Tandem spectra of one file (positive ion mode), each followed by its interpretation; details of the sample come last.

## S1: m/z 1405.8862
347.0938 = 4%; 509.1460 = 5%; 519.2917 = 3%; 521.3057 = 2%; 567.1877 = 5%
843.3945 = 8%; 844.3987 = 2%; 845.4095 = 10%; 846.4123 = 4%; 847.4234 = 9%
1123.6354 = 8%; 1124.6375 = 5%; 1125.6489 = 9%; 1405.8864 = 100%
Formula: undetermined. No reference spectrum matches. RT 725 s.

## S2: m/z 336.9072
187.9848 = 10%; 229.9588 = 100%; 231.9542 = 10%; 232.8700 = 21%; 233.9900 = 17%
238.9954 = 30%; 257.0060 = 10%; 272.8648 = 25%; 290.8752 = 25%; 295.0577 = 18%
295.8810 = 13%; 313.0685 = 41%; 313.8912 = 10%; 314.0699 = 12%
Reads as inorganic or metal-containing ion. (p = 0.80). RT 729 s.

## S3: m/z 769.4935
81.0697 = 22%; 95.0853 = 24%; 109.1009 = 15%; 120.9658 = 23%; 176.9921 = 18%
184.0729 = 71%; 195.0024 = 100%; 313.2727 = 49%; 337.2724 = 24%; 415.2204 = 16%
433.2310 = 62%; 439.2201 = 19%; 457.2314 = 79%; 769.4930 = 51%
Small ions: 109.1009 C8H13+, 95.0853 C7H11+, 81.0697 C6H9+. Formula: undetermined. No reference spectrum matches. RT 719 s.

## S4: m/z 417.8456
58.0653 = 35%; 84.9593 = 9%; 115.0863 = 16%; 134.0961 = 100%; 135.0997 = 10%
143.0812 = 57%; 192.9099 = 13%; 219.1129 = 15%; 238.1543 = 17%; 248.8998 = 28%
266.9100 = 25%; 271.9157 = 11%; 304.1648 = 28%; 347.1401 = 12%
Reads as inorganic or metal-containing ion. This scan alone may not settle the call. (p = 0.77). RT 738 s.

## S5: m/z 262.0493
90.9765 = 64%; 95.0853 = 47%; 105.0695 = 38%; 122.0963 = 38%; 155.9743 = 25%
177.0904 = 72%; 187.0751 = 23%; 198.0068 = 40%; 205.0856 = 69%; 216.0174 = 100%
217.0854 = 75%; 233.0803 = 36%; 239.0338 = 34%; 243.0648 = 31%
Likely calcium adduct ion: CaC7H15N4O2Cl+. (p = 0.64). RT 733 s.

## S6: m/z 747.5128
57.0700 = 19% "C4H9+"; 67.0542 = 19% "C5H7+"; 69.0698 = 12% "C5H9+"; 71.0854 = 18% "C5H11+"; 81.0697 = 28% "C6H9+"
83.0853 = 13% "C6H11+"; 95.0853 = 31% "C7H11+"; 109.1010 = 15% "C8H13+"; 184.0728 = 22% "C9H12O4+•"; 195.0024 = 30%
313.2727 = 100% "C19H37O3+"; 314.2761 = 14%; 337.2726 = 68% "C21H37O3+"; 575.5006 = 24% "C37H67O4+"
Best ion formula, uncertain: C40H76O10P+. RT 723 s.

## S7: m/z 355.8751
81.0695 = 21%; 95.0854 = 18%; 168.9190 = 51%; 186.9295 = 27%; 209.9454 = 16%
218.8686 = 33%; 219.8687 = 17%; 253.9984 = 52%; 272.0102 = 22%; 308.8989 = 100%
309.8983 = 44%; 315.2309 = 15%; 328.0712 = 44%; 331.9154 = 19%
Reads as inorganic or metal-containing ion. This scan alone may not settle the call. (p = 0.78). RT 747 s.

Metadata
Source: Alternaria
Instrument: Q Exactive
Sample: extract: ethyl acetate; material: fungal culture extract; time: 3 weeks; method: C18 reverse phase, positive ESI, Q Exactive
Dataset: Chemical and Genetic Fungal Diversity
Keywords: LCMS, ALTERNARIA
Accession: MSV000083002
